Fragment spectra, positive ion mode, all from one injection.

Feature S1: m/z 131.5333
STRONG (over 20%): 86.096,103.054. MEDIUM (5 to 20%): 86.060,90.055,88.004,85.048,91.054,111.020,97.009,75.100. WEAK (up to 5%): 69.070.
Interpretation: No confident formula. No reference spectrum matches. Eluted at 408 s.

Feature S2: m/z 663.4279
STRONG (over 20%): 663.428 [precursor]. MEDIUM (5 to 20%): 543.387. WEAK (up to 5%): 89.060 [C4H9O2+],223.133 [C13H19O3+],463.251 [C20H40NaO10+],205.122 [C13H17O2+],133.086 [C6H13O3+],544.388,163.111 [C11H15O+],71.085 [C5H11+],57.070 [C4H9+],145.101 [C11H13+],107.086 [C8H11+],81.070 [C6H9+].
Interpretation: Ion C32H64NaO12+, likely [M+Na]+ of C32H64O12; structure open. Another ion of the same compound would help confirm this. Confidence 0.75. Eluted at 414 s.

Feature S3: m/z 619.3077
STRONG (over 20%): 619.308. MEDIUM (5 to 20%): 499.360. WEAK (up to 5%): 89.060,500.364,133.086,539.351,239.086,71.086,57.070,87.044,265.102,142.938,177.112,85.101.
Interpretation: Tentative composition C28H52KO12+. Another ion of the same compound would help confirm this. Eluted at 408 s.

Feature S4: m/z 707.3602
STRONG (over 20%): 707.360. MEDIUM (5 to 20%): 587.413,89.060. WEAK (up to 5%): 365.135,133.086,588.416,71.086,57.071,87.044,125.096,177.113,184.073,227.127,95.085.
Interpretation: By mass alone: 133.086 C6H13O3+, 125.096 C8H13O+, 95.085 C7H11+, 89.060 C4H9O2+, 87.044 C4H7O2+. Commonly read as 133.086 (polyethylene glycol unit), 89.060 (polyethylene glycol unit), though other structures fit. No confident formula. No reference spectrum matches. Eluted at 412 s.

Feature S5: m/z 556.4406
STRONG (over 20%): 89.060 [C4H9O2+],133.086 [C6H13O3+],57.070 [C4H9+],71.086 [C5H11+],85.101 [C6H13+],59.049 [C3H7O+]. MEDIUM (5 to 20%): 177.112 [C8H17O4+],539.416 [C28H59O9+ loss of NH3],117.091 [C6H13O2+],257.247 [C16H33O2+],371.227 [C16H35O9+],87.044 [C4H7O2+],73.065 [C4H9O+],97.101 [C7H13+].
Interpretation: Likely Octaethylene glycol monododecyl ether, CCCCCCCCCCCCOCCOCCOCCOCCOCCOCCOCCOCCO or a close isomer (C28H58O9, [M+NH4]+). Likely class: Organooxygen compounds. Confidence 0.72. Eluted at 411 s.
Possible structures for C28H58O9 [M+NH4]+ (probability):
- 0.72 Octaethylene glycol monododecyl ether, CCCCCCCCCCCCOCCOCCOCCOCCOCCOCCOCCOCCO
- 0.28 other

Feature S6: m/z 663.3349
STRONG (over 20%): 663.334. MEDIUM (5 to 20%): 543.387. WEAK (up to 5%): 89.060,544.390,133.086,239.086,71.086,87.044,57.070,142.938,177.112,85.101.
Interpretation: By mass alone: 133.086 C6H13O3+, 89.060 C4H9O2+, 87.044 C4H7O2+, 85.101 C6H13+, 71.086 C5H11+, 57.070 C4H9+. Commonly read as 133.086 (polyethylene glycol unit), 89.060 (polyethylene glycol unit), though other structures fit. No confident formula. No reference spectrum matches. Eluted at 410 s.

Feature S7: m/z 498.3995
STRONG (over 20%): 89.060 [C4H9O2+],133.086 [C6H13O3+],57.070 [C4H9+],71.086 [C5H11+],85.101 [C6H13+],481.373 [C25H53O8+ loss of NH3],177.112 [C8H17O4+]. MEDIUM (5 to 20%): 327.201 [C14H31O8+],243.232 [C15H31O2+],73.065 [C4H9O+],283.175 [C12H27O7+],97.101 [C7H13+],130.086,117.091 [C6H13O2+].
Interpretation: [M+NH4]+ of C25H52O8; a weak lead is CCCCCCCCCCCOCCOCCOCCOCCOCCOCCOCCO or something close to it. Likely class: Organooxygen compounds. Confidence 0.52. Eluted at 414 s.
Possible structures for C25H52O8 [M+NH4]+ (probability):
- 0.30 CCCCCCCCCCOCC(C)OCCOCCOCCOCCOCCOCCO
- 0.12 CCCCCCCCCCCOCCOCCOCCOCCOCCOCCOCCO
- 0.58 other

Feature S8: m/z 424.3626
STRONG (over 20%): 89.060,133.086,407.336 [C22H47O6+ loss of NH3],71.086 [C5H11+],57.070 [C4H9+]. MEDIUM (5 to 20%): 239.149 [C10H23O6+],85.101 [C6H13+],177.112,59.049 [C3H7O+],257.247,408.340,130.086. WEAK (up to 5%): 73.065 [C4H9O+],97.101 [C7H13+].
Interpretation: [M+NH4]+ of C22H46O6; a weak lead is Laureth-5, CCCCCCCCCCCCOCCOCCOCCOCCOCCO or something close to it. Likely class: Organooxygen compounds. Confidence 0.68. Eluted at 405 s.
Possible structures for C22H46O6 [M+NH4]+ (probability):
- 0.68 Laureth-5, CCCCCCCCCCCCOCCOCCOCCOCCOCCO
- 0.07 CCCCCC(C)CCCCCOCCOCCOCCOCCOCCO
- 0.06 CCCCCCCCC(C)CCOCCOCCOCCOCCOCCO
- 0.03 CCCCCCC(C)CCCCOCCOCCOCCOCCOCCO
- 0.16 other

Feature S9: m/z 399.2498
STRONG (over 20%): 199.073 [C6H16O5P+],57.070 [C4H9+ from *CCCC],299.161 [C12H28O6P+ from *OP(=O)(OCCOCCCC)OCCOCCCC],101.096 [C6H13O+ from *CCOCCCC],83.085 [C6H11+],55.055 [C4H7+]. MEDIUM (5 to 20%): 143.010 [C2H8O5P+],98.984 [H4O4P+],399.249 [precursor],125.000 [C2H6O4P+],59.049 [C3H7O+]. WEAK (up to 5%): 300.165,200.076.
Interpretation: Likely Tri(butoxyethyl)phosphate, CCCCOCCOP(=O)(OCCOCCCC)OCCOCCCC (C18H39O7P, [M+H]+). Likely class: Organic phosphoric acids and derivatives. Confidence 0.80. Eluted at 405 s.
Possible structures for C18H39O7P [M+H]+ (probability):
- 0.80 Tri(butoxyethyl)phosphate, CCCCOCCOP(=O)(OCCOCCCC)OCCOCCCC
- 0.20 other

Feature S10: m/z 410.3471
STRONG (over 20%): 89.060,133.086,393.320 [C21H45O6+ loss of NH3],71.086 [C5H11+],85.101 [C6H13+],57.070 [C4H9+],239.149 [C10H23O6+]. MEDIUM (5 to 20%): 177.112,243.232,195.123 [C8H19O5+],394.324. WEAK (up to 5%): 130.086,99.117 [C7H15+],151.096 [C6H15O4+].
Interpretation: [M+NH4]+ of C21H44O6; a weak lead is 2-[2-[2-[2-(2-undecoxyethoxy)ethoxy]ethoxy]ethoxy]ethanol, CCCCCCCCCCCOCCOCCOCCOCCOCCO or something close to it. Confidence 0.63. Eluted at 415 s.
Possible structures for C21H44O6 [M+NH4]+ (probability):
- 0.63 2-[2-[2-[2-(2-undecoxyethoxy)ethoxy]ethoxy]ethoxy]ethanol, CCCCCCCCCCCOCCOCCOCCOCCOCCO
- 0.05 CC(C)CCCCCCCCOCCOCCOCCOCCOCCO
- 0.32 other

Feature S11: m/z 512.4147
STRONG (over 20%): 89.060 [C4H9O2+],133.086 [C6H13O3+],71.086 [C5H11+],57.070 [C4H9+],85.101 [C6H13+]. MEDIUM (5 to 20%): 177.112 [C8H17O4+],495.389 [C26H55O8+ loss of NH3],327.201 [C14H31O8+],257.247 [C16H33O2+],73.065 [C4H9O+],87.044 [C4H7O2+],301.273,117.091 [C6H13O2+],97.101 [C7H13+].
Interpretation: [M+NH4]+ of C26H54O8; a weak lead is Dodecylheptaglycol, CCCCCCCCCCCCOCCOCCOCCOCCOCCOCCOCCO or something close to it. Likely class: Organooxygen compounds. Confidence 0.53. Eluted at 409 s.
Possible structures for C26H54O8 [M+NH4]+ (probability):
- 0.53 Dodecylheptaglycol, CCCCCCCCCCCCOCCOCCOCCOCCOCCOCCOCCO
- 0.47 other

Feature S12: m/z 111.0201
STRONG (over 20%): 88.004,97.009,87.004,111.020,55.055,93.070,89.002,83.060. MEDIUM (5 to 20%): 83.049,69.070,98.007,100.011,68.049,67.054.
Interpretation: No confident formula. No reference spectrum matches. Eluted at 408 s.

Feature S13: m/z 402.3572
STRONG (over 20%): 283.263 [C18H35O2+],402.358 [precursor]. MEDIUM (5 to 20%): 284.266.
Interpretation: [M]+ of C23H48NO4; a weak lead is 2-hexadecanoyloxyethyl-bis(2-hydroxyethyl)-methylazanium, CCCCCCCCCCCCCCCC(=O)OCC[N+](C)(CCO)CCO or something close to it. Confidence 0.70. Eluted at 410 s.
Possible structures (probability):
- 0.70 2-hexadecanoyloxyethyl-bis(2-hydroxyethyl)-methylazanium, CCCCCCCCCCCCCCCC(=O)OCC[N+](C)(CCO)CCO as [M]+
- 0.05 2-[2-[2-(methylamino)ethoxy]ethoxy]ethyl hexadecanoate, CCCCCCCCCCCCCCCC(=O)OCCOCCOCCNC as [M+H]+
- 0.25 other

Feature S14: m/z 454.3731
STRONG (over 20%): 89.060 [C4H9O2+],133.086 [C6H13O3+],57.070 [C4H9+],71.086 [C5H11+],85.101 [C6H13+],437.347 [C23H49O7+ loss of NH3]. MEDIUM (5 to 20%): 177.112 [C8H17O4+],283.175 [C12H27O7+],97.101 [C7H13+],243.232 [C15H31O2+],239.149 [C10H23O6+],83.085 [C6H11+],130.086,99.117 [C7H15+].
Interpretation: [M+NH4]+ of C23H48O7; a weak lead is CCCCCCCCCCCOCCOCCOCCOCCOCCOCCO or something close to it. Confidence 0.66. Eluted at 414 s.
Possible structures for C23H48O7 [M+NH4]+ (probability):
- 0.66 CCCCCCCCCCCOCCOCCOCCOCCOCCOCCO
- 0.34 other

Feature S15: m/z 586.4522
STRONG (over 20%): 89.060 [C4H9O2+],133.086 [C6H13O3+],57.070 [C4H9+],71.086 [C5H11+],85.101 [C6H13+],177.112 [C8H17O4+]. MEDIUM (5 to 20%): 569.426 [C29H61O10+ loss of NH3],243.232 [C15H31O2+],73.065 [C4H9O+],87.044 [C4H7O2+],117.091 [C6H13O2+],287.258 [C17H35O3+]. WEAK (up to 5%): 130.086,415.254 [C18H39O10+].
Interpretation: [M+NH4]+ of C29H60O10; a weak lead is CCCCCCCCCCCOCCOCCOCCOCCOCCOCCOCCOCCOCCO or something close to it. Likely class: Organooxygen compounds. Confidence 0.62. Eluted at 413 s.
Possible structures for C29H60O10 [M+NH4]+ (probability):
- 0.62 CCCCCCCCCCCOCCOCCOCCOCCOCCOCCOCCOCCOCCO
- 0.38 other

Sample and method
Source given for the study: built environment
Acquired on: Q Exactive
Study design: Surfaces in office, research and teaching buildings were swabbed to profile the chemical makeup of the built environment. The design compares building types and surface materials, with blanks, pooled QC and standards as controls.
Setting: teaching building
Method: C18 positive ESI Q Exactive Plus
Material: metal surface swab
Extract: 50% ethanol
Surface location: stair_handrail
Project: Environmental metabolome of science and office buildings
